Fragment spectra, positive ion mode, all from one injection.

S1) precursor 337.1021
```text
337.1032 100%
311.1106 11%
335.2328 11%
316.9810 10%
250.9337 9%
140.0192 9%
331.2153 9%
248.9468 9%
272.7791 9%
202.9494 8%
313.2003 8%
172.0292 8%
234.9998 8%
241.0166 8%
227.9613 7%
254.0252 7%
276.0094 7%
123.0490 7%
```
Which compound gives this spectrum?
Tentative composition C18H18NaO5+. This ion alone may not settle the call. RT 0.6 min.

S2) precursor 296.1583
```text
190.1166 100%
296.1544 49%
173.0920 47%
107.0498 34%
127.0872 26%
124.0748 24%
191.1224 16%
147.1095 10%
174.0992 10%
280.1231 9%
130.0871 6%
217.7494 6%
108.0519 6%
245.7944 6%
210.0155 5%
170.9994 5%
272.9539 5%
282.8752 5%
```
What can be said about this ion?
C12H23N3NaO4+; most likely C12H23N3O4 as [M+Na]+. No structure assigned. This ion alone may not settle the call. Confidence 0.73. RT 0.6 min.
Peak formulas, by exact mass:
- 107.0498 = C7H7O+ (C5H16N3NaO3 lost)
- 124.0748 = C7H10NO+ (C5H13N2NaO3 lost)
- 127.0872 = C6H11N2O+ (C6H12NNaO3 lost)
- 174.0992 = C8H13N3Na+ (C4H10O4 lost)
- 190.1166 = C7H16N3O3+ (C5H7NaO lost)
- 296.1544 = precursor

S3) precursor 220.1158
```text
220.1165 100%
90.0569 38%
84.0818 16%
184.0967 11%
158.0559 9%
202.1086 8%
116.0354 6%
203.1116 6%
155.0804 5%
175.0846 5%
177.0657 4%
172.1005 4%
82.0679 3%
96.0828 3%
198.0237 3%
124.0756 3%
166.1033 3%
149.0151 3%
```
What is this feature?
Small ions: 84.0818 C5H10N+. No formula scored well. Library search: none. RT 0.6 min.

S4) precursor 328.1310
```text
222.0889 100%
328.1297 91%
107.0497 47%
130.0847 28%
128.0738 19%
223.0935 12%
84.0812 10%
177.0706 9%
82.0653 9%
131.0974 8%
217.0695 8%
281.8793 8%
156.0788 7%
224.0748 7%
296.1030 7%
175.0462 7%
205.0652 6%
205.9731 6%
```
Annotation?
Small ions: 107.0497 C7H7O+, 84.0812 C5H10N+, 82.0653 C5H8N+. No formula scored well. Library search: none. RT 0.6 min.

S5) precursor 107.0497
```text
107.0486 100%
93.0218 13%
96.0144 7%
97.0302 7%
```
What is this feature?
Tentative composition C7H7O+. Possibly formed in the source. RT 0.7 min.

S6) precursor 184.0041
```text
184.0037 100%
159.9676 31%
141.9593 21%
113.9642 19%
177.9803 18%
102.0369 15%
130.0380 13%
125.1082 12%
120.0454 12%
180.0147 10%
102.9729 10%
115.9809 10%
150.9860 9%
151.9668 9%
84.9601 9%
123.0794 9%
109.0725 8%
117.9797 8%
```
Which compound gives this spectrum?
No formula scored well. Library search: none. RT 0.7 min.

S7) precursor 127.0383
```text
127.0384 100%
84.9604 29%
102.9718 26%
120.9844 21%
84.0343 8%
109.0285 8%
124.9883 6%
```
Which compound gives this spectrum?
Reads as inorganic or metal-containing ion. Confidence 0.80. RT 0.7 min.

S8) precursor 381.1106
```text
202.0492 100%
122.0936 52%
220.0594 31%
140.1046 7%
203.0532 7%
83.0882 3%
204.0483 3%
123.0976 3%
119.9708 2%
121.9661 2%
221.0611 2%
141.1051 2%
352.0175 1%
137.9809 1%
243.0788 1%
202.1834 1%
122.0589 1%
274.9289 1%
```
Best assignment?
The ion is C12H26N2NaO6S2+. RT 0.8 min.

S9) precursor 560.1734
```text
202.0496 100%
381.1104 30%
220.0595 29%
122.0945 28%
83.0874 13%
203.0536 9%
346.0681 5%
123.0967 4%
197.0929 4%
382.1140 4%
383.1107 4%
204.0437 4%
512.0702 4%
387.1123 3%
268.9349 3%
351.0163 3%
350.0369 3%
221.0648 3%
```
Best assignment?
Ranked ion formulas (unconfirmed): C25H31NNaO12+, score 0.11. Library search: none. RT 0.9 min.

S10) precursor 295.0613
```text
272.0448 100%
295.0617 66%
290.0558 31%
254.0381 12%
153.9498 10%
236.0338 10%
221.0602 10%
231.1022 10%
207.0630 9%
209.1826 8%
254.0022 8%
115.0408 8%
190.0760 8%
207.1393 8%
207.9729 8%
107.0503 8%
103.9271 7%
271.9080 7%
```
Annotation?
Losses from the precursor: C2H2O3 to 221.0602. No formula scored well. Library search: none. RT 0.9 min.

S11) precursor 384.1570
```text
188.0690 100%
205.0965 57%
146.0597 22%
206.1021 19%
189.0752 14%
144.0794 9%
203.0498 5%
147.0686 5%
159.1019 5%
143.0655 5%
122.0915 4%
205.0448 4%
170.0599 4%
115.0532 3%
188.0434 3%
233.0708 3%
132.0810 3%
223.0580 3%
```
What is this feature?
Tentative composition C20H22N3O5+. Confidence 0.70. RT 0.9 min.
Peak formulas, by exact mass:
- 122.0915 = C3H12N3O2+
- 144.0794 = C10H10N+
- 146.0597 = C9H8NO+
- 159.1019 = C8H15O3+
- 188.0690 = C11H10NO2+ (C9H12N2O3 lost)
- 205.0965 = C11H13N2O2+ (C9H9NO3 lost)

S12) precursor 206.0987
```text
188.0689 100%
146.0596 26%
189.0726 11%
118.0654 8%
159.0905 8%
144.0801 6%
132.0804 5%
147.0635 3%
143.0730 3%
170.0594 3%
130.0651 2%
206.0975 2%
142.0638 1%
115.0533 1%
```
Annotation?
Small ions: 144.0801 C10H10N+, 132.0804 C9H10N+, 118.0654 C8H8N+. No formula scored well. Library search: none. RT 0.9 min.

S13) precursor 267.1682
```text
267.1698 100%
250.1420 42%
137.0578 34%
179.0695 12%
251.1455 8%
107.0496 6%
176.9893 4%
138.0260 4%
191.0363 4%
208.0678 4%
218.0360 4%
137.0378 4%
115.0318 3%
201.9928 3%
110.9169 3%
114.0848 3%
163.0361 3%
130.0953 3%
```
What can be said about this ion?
C14H23N2O3+; most likely C14H22N2O3 as [M+H]+. No structure assigned. A better scan would help confirm this. Confidence 0.72. RT 1.0 min.
Peak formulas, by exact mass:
- 107.0496 = C7H7O+ (C7H16N2O2 lost)
- 179.0695 = C10H11O3+ (C4H12N2 lost)
- 250.1420 = C14H20NO3+ (NH3 lost)
- 267.1698 = precursor
Possible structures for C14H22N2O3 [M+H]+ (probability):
- COc1cc(CCC(=O)NCCCCN)ccc1O 0.16
- not listed 0.84

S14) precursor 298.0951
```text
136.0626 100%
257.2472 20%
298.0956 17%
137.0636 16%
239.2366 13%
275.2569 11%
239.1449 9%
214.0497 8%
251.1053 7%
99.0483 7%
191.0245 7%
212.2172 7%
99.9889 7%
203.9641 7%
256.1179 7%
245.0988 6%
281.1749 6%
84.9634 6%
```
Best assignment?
[M+H]+ of C11H15N5O3S; best candidate, uncertain: 5'-methylthioadenosine, CSCC1OC(n2cnc3c(N)ncnc32)C(O)C1O. A better scan would help confirm this. Confidence 0.53. RT 1.1 min.
Possible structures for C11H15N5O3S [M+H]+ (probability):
- 5'-methylthioadenosine, CSCC1OC(n2cnc3c(N)ncnc32)C(O)C1O 0.53
- CSC1C(O)C(CO)OC1n1cnc2c(N)ncnc21 0.10
- CC1(n2cnc3c(N)ncnc32)OC(CO)C(O)C1S 0.04
- not listed 0.33

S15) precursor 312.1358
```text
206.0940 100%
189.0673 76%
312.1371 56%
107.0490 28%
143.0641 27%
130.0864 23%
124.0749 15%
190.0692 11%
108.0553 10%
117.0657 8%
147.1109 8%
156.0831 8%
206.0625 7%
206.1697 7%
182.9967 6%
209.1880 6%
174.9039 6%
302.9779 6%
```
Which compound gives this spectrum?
C14H22N3O3S+; most likely C14H21N3O3S as [M+H]+. No structure assigned. A better scan would help confirm this. Confidence 0.86. RT 1.3 min.
Peak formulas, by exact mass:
- 107.0490 = C7H7O+
- 117.0657 = C4H9N2O2+ (C10H13NOS lost)
- 124.0749 = C7H10NO+ (C7H12N2O2S lost)
- 130.0864 = C6H12NO2+ (C8H10N2OS lost)
- 143.0641 = C6H11N2S+ (C8H11NO3 lost)
- 147.1109 = C6H15N2O2+ (C8H7NOS lost)
- 156.0831 = C8H14NS+ (C6H8N2O3 lost)
- 189.0673 = C7H13N2O2S+ (C7H9NO lost)
- 206.0625 = C11H12NOS+ (C3H10N2O2 lost)
- 206.0940 = C7H16N3O2S+ (C7H6O lost)
- 312.1371 = precursor

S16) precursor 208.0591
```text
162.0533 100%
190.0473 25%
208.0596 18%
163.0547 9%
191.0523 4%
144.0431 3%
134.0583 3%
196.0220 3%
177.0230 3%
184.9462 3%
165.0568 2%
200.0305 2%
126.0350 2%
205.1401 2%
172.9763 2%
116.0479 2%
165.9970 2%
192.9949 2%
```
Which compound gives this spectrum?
C10H10NO4+; most likely C10H9NO4 as [M+H]+. No structure assigned. A better scan would help confirm this. Confidence 0.79. RT 1.5 min.
Peak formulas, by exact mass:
- 162.0533 = C9H8NO2+ (CH2O2 lost)
- 208.0596 = precursor

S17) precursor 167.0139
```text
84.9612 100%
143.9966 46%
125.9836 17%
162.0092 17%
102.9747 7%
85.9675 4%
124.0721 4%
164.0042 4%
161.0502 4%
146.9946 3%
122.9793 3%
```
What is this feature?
Likely manganese adduct ion: MnC6H10NO+. Confidence 0.63. RT 1.7 min.

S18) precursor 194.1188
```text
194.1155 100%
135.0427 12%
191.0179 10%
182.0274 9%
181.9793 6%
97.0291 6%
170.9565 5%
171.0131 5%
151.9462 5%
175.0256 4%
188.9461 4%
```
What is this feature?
Tentative composition C11H16NO2+. A better scan would help confirm this. RT 1.7 min.

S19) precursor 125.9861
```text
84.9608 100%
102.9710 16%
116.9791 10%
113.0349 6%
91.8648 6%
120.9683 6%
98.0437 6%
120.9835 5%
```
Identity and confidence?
Likely calcium adduct ion: CaC3H4NO2+. Confidence 0.65. RT 2.0 min.

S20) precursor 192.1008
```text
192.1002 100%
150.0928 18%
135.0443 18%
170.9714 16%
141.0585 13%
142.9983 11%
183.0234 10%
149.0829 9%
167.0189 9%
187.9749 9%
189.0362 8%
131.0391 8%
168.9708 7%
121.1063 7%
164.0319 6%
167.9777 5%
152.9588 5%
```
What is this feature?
Tentative composition C11H14NO2+. A better scan would help confirm this. RT 2.1 min.

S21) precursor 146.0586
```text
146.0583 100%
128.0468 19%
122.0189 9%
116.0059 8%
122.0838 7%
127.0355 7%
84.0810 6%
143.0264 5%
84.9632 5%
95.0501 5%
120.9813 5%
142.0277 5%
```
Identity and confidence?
Losses from the precursor: H2O to 128.0468. No formula scored well. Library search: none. RT 2.2 min.

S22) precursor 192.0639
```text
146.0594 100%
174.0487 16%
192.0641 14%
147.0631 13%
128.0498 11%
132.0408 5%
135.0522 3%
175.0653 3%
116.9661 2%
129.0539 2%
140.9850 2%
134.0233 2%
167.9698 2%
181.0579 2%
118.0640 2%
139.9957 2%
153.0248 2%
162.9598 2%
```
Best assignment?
C10H10NO3+; most likely C10H9NO3 as [M+H]+. No structure assigned. A better scan would help confirm this. Confidence 0.77. RT 2.2 min.
Peak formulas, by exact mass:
- 128.0498 = C9H6N+ (CH2O2 + H2O lost)
- 146.0594 = C9H8NO+ (CH2O2 lost)
- 192.0641 = precursor
Possible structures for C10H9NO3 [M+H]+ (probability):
- (2-oxo-2,3-dihydro-1H-indol-3-yl)acetic acid, O=C(O)CC1C(O)=Nc2ccccc21 0.44
- 5-hydroxyindole-3-acetic acid, O=C(O)Cc1c[nH]c2ccc(O)cc12 0.04
- not listed 0.52

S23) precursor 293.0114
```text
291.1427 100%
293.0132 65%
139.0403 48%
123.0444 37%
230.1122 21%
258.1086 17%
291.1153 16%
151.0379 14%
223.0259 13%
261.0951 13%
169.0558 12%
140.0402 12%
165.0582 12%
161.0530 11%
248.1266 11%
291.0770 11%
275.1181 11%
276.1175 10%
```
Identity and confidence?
Tentative composition C9H10N4NaO2S2+. A better scan would help confirm this. RT 2.2 min.

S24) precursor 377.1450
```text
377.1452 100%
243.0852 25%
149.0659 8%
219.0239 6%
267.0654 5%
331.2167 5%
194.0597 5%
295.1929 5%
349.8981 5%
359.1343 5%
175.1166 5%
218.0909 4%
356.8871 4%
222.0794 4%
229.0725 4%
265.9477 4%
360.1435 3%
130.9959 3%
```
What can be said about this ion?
[M+H]+ of C17H20N4O6; best candidate, uncertain: Riboflavin, Cc1cc2nc3c(=O)[nH]c(=O)nc-3n(CC(O)C(O)C(O)CO)c2cc1C. RT 2.3 min.

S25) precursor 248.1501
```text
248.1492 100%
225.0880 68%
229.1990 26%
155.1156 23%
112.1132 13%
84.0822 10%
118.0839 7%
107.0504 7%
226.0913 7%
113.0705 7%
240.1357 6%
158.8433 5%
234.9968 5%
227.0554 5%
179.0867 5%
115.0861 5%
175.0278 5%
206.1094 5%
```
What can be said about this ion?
Tentative composition C11H22NO5+. A better scan would help confirm this. RT 2.4 min.

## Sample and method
Organism: Homo sapiens
Instrument: impact
Preparation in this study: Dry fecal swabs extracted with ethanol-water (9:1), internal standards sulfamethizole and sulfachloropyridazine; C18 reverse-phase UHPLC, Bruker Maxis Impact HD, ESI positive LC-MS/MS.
Material: feces
Extract: ethanol-water (9:1)
Clinical group: healthy
Method: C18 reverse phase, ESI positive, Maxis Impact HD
Time: day 18
Project: Malawi Legume Study
Accession: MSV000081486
